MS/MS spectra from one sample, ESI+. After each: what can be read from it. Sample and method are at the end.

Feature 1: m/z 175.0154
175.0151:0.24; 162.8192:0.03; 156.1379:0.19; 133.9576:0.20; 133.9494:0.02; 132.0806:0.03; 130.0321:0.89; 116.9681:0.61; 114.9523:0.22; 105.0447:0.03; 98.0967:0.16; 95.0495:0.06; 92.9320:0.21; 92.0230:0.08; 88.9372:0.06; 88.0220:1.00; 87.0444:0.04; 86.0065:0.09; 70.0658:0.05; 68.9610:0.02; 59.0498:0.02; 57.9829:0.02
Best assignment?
By mass alone: 95.0495 C6H7O+. Observed at 422 s.

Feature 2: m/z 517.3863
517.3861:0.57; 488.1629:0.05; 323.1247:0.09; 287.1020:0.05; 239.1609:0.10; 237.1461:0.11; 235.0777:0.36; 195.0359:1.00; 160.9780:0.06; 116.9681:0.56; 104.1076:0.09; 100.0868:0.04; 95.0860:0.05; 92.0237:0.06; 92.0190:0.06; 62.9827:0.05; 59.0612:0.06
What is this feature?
Best ion formula, uncertain: C30H54NaO5+. Another ion of the same compound would help confirm this. Some main peaks are unassigned, so the spectrum may be mixed. Observed at 422 s.

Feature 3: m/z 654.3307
638.3121:0.14; 637.3046:1.00; 622.3081:0.03; 582.2412:0.09 C28H42NO8P2+ (C5H12 lost); 581.2426:0.75 C29H43O8P2+ (C4H11N lost); 581.1558:0.03; 526.1830:0.04; 525.1809:0.29 C25H35O8P2+ (C8H19N lost); 469.1167:0.08; 448.1689:0.03; 447.1694:0.10 C20H33O7P2+; 393.0847:0.25; 337.0230:0.52; 283.1104:0.04 C14H20O4P+; 241.0616:0.04; 239.0470:0.07 C11H12O4P+; 227.0464:0.07 C10H12O4P+; 189.0307:0.11 C7H10O4P+; 175.0156:0.03; 147.1166:0.24 C11H15+; 117.0103:0.14; 91.0546:0.03; 89.0603:0.03; 84.0531:0.03; 83.0497:0.50 C5H7O+; 60.0817:0.03; 59.0611:0.03; 57.0706:0.21 C4H9+
Identity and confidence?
Best ion formula, uncertain: C33H54NO8P2+. Confidence 0.79. Observed at 424 s.
Structure candidates for C33H50O8P2 [M+NH4]+, most likely first: CC(C)(C)c1ccc(OP2(=O)OCC3(CO2)COP(=O)(Oc2ccc(C(C)(C)C)cc2C(C)(C)C)OC3)c(C(C)(C)C)c1 49%; something else 51%

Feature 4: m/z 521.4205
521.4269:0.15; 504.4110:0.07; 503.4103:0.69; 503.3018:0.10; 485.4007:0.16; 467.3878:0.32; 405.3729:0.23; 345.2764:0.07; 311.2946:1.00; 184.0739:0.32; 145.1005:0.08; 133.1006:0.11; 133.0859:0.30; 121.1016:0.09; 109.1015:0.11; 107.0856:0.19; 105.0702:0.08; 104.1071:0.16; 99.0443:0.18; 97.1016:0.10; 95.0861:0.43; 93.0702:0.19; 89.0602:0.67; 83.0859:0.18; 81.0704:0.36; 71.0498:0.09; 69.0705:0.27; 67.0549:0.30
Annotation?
Mass differences fit 2 H2O to 485.4007. By mass alone: 133.0859 C6H13O3+, 121.1016 C9H13+, 109.1015 C8H13+, 107.0856 C8H11+, 105.0702 C8H9+, 104.1071 C5H14NO+, 99.0443 C5H7O2+, 97.1016 C7H13+, 95.0861 C7H11+, 93.0702 C7H9+, 89.0602 C4H9O2+, 83.0859 C6H11+, 81.0704 C6H9+, 71.0498 C4H7O+, 69.0705 C5H9+, 67.0549 C5H7+. Observed at 425 s.

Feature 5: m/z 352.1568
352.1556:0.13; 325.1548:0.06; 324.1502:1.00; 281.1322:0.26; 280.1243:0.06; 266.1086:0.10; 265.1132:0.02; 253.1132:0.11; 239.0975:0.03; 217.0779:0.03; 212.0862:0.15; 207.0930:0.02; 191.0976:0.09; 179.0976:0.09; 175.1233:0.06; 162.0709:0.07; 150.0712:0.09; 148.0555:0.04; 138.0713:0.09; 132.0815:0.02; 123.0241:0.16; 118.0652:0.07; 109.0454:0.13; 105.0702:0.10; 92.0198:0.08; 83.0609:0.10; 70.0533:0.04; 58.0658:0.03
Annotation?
By mass alone: 118.0652 C8H8N+, 105.0702 C8H9+, 83.0609 C4H7N2+. Observed at 426 s.

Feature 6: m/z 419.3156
383.2942:0.06; 149.0235:1.00 C8H5O3+; 135.0604:0.05; 130.9196:0.04; 120.0414:0.04; 119.0864:0.05 C9H11+; 109.1012:0.05 C8H13+; 96.0894:0.04; 92.0216:0.18; 85.1017:0.46 C6H13+; 71.0862:0.80 C5H11+; 69.0707:0.05 C5H9+; 57.0707:0.33 C4H9+
What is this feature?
Likely formula C26H42O4 ([M+H]+, ion C26H43O4+). Class: Benzene and substituted derivatives. Confidence 0.96. Observed at 428 s.
Structure candidates for C26H42O4 [M+H]+, most likely first: Diisononyl phthalate, CC(C)CCCCCCOC(=O)c1ccccc1C(=O)OCCCCCCC(C)C 30%; Bis(3,5,5-trimethylhexyl) phthalate, CC(CCOC(=O)c1ccccc1C(=O)OCCC(C)CC(C)(C)C)CC(C)(C)C 5%; bis(2,4-dimethylheptyl) benzene-1,2-dicarboxylate, CCCC(C)CC(C)COC(=O)c1ccccc1C(=O)OCC(C)CC(C)CCC 3%; something else 62%

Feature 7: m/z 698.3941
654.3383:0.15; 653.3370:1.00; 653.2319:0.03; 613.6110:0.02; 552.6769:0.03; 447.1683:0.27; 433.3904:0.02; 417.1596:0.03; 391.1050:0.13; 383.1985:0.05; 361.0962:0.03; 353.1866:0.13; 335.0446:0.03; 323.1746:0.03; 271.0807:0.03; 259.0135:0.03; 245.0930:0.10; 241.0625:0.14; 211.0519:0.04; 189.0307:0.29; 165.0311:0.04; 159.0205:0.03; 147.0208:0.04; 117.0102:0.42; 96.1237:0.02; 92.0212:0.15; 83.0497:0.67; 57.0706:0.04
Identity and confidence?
Mass differences fit C2H7N to 653.3370. By mass alone: 83.0497 C5H7O+. Observed at 429 s.

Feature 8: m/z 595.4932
577.4821:0.51; 559.4722:0.62 C36H63O4+ (2 H2O lost); 435.3465:0.21; 391.3549:0.29; 279.2313:0.25; 203.1279:0.14 C10H19O4+; 195.0358:0.27; 169.1223:0.11 C10H17O2+; 163.1477:0.11 C12H19+; 149.1322:0.12 C11H17+; 139.1114:0.26 C9H15O+; 123.1168:0.28 C9H15+; 121.1012:0.52 C9H13+; 116.9682:0.26; 111.1169:0.13 C8H15+; 109.1016:0.44 C8H13+; 107.0859:0.21 C8H11+; 105.0699:0.22 C8H9+; 97.1015:0.47 C7H13+; 95.0859:0.92 C7H11+; 93.0702:0.38 C7H9+; 92.0192:0.13; 83.0861:0.44 C6H11+; 81.0704:1.00 C6H9+; 79.0548:0.12 C6H7+; 71.0861:0.12 C5H11+; 69.0706:0.58 C5H9+; 67.0550:0.64 C5H7+
Identity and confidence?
Likely formula C36H66O6 ([M+H]+, ion C36H67O6+). Confidence 0.87. Observed at 431 s.

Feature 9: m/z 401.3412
401.3410:1.00 C27H45O2+ (precursor); 383.3301:0.08; 374.1466:0.30; 365.3213:0.06 C27H41+ (2 H2O lost); 241.0938:0.04; 216.0623:0.02; 212.0679:0.02; 175.1117:0.05 C12H15O+; 173.0208:0.02; 159.1167:0.04 C12H15+; 149.1319:0.02 C11H17+; 147.1163:0.02 C11H15+; 145.1005:0.03; 135.1167:0.04 C10H15+; 133.1012:0.02 C10H13+; 109.1015:0.06 C8H13+; 107.0856:0.04 C8H11+; 105.0702:0.05 C8H9+; 95.0859:0.15 C7H11+; 91.0546:0.02 C7H7+; 89.0603:0.03; 83.0860:0.04 C6H11+; 83.0608:0.03; 81.0704:0.15 C6H9+; 71.0860:0.02 C5H11+; 70.0530:0.04; 69.0704:0.05 C5H9+; 67.0548:0.02 C5H7+
Annotation?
Likely formula C27H44O2 ([M+H]+, ion C27H45O2+). Confidence 0.87. Observed at 431 s.
Structure candidates for C27H44O2 [M+H]+, most likely first: 7-alpha-hydroxy-4-cholesten-3-one, CC(C)CCCC(C)C1CCC2C3C(O)CC4=CC(=O)CCC4(C)C3CCC12C 23%; CC(C)CCCC(C)C1CCC2C3CCC4=CC(=O)CC(O)C4(C)C3CCC12C 5%; cholesta-5,7-dien-3beta,4beta-diol, CC(C)CCCC(C)C1CCC2C3=CC=C4C(O)C(O)CCC4(C)C3CCC21C 5%; CC(C)CCCC(C)C1CCC2C3CCC4(O)C=CC(=O)CC4(C)C3CCC12C 4%; something else 63%

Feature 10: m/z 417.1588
417.1582:1.00 C19H31O6P2+ (precursor); 361.0960:0.19; 335.1775:0.23 C19H28O3P+ (H3O3P lost); 305.0347:0.11 C11H15O6P2+ (C8H16 lost); 279.1125:0.21 C8H25O6P2+ (C11H6 lost); 279.0867:0.03; 271.2046:0.13; 243.7422:0.02; 243.1751:0.03 C17H23O+ (C2H8O5P2 lost); 241.0610:0.05; 229.0019:0.18; 223.0508:0.18 C4H17O6P2+ (C15H14 lost); 215.1424:0.17; 193.0412:0.04; 165.0314:0.09; 161.1322:0.02 C12H17+; 159.0803:0.11 C11H11O+; 147.1167:0.40 C11H15+; 147.0200:0.11 C5H8O3P+; 119.0854:0.04 C9H11+; 117.0099:0.10; 116.8903:0.02; 95.0861:0.02 C7H11+; 92.0245:0.04; 92.0186:0.05; 91.0546:0.04 C7H7+; 83.0497:0.22 C5H7O+; 57.0707:0.36 C4H9+
What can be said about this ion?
[M+H]+ of C19H30O6P2; a weak lead is CC(C)(C)c1ccc(OP2OCC3(COP(O)OC3)CO2)c(C(C)(C)C)c1 or something close to it. Confidence 0.51. Observed at 431 s.
Structure candidates for C19H30O6P2 [M+H]+, most likely first: CC(C)(C)c1ccc(OP2OCC3(COP(O)OC3)CO2)c(C(C)(C)C)c1 39%; something else 61%

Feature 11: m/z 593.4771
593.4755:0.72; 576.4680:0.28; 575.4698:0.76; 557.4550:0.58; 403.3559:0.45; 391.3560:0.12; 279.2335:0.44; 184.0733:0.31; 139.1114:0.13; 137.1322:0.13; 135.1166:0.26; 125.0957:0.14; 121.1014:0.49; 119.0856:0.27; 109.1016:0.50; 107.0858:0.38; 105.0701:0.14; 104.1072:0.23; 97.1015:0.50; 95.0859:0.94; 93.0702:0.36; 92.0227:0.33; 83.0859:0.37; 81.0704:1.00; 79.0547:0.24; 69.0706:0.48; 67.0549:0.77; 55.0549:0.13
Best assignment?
By mass alone: 121.1014 C9H13+, 119.0856 C9H11+, 109.1016 C8H13+, 107.0858 C8H11+, 105.0701 C8H9+, 104.1072 C5H14NO+, 97.1015 C7H13+, 95.0859 C7H11+, 93.0702 C7H9+, 83.0859 C6H11+, 81.0704 C6H9+, 79.0547 C6H7+. Observed at 431 s.

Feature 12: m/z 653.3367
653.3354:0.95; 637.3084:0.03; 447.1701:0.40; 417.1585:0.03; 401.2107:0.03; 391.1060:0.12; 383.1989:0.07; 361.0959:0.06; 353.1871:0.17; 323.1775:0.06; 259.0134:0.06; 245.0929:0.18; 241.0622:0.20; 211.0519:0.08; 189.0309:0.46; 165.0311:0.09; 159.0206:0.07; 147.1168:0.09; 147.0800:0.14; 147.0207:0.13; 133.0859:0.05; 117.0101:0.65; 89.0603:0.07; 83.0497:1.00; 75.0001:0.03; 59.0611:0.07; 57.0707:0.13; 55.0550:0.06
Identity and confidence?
By mass alone: 147.1168 C11H15+, 89.0603 C4H9O2+, 83.0497 C5H7O+. Observed at 432 s.

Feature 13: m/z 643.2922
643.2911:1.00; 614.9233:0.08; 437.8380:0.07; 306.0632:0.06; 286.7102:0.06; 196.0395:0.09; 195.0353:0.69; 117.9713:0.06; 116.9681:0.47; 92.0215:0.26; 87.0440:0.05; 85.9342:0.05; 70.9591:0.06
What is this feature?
Composition C33H50NaO7P2+; not identified further. Another ion of the same compound would help confirm this. Observed at 434 s.

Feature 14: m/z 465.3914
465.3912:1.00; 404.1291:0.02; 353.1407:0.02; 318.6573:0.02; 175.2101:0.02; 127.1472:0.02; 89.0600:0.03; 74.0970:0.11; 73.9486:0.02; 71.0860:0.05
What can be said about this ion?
By mass alone: 89.0600 C4H9O2+, 74.0970 C4H12N+, 71.0860 C5H11+. Observed at 434 s.

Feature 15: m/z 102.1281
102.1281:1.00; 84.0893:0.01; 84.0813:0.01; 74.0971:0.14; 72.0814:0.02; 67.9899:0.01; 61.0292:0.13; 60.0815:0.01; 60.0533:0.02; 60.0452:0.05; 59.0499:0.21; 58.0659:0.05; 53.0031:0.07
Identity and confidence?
Best ion formula, uncertain: C6H16N+. Observed at 435 s.

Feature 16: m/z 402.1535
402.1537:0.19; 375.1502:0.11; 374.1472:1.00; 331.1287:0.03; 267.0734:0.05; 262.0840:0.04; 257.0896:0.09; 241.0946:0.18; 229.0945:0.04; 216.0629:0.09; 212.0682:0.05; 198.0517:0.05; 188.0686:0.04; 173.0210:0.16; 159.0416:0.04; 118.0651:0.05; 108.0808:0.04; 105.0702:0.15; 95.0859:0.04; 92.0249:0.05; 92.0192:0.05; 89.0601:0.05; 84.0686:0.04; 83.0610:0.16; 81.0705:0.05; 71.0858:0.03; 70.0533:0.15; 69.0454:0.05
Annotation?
By mass alone: 105.0702 C8H9+, 89.0601 C4H9O2+, 83.0610 C4H7N2+, 81.0705 C6H9+. Observed at 435 s.

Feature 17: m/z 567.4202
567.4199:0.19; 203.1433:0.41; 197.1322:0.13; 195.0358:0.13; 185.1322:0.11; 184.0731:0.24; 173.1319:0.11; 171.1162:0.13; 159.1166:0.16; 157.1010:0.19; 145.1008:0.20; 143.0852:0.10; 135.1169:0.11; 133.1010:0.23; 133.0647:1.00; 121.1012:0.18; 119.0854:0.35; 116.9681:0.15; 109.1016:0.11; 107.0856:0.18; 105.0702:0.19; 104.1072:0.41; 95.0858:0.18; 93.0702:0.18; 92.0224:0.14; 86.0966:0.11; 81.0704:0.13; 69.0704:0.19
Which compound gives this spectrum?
By mass alone: 135.1169 C10H15+, 133.1010 C10H13+, 133.0647 C9H9O+, 121.1012 C9H13+, 119.0854 C9H11+, 109.1016 C8H13+, 107.0856 C8H11+, 105.0702 C8H9+, 104.1072 C5H14NO+, 95.0858 C7H11+, 93.0702 C7H9+, 86.0966 C5H12N+, 81.0704 C6H9+, 69.0704 C5H9+. Observed at 435 s.

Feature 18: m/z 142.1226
142.1226:0.70 C8H16NO+ (precursor); 100.1125:0.06 C6H14N+ (C2H2O lost); 85.0846:0.05; 84.0813:1.00 C5H10N+ (C3H6O lost); 83.0859:0.07 C6H11+ (C2H5NO lost); 72.0449:0.08 C3H6NO+ (C5H10 lost); 71.0609:0.07; 70.0658:0.02; 60.0451:0.05 C2H6NO+ (C6H10 lost); 58.0659:0.39 C3H8N+ (C5H8O lost)
What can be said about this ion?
Likely formula C8H15NO ([M+H]+, ion C8H16NO+). Confidence 0.72. Observed at 436 s.

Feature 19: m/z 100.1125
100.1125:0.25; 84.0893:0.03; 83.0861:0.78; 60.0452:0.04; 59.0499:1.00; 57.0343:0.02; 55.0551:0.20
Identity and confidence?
Mass differences fit NH3 to 83.0861, C2H7N to 55.0551. By mass alone: 83.0861 C6H11+. Observed at 437 s.

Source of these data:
Mass spectrometer: Q-Exactive MS
Study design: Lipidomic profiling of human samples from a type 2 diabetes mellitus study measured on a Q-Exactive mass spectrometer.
Run type: pooled QC
Title: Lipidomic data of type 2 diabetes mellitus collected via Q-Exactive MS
Tags: metabolomics
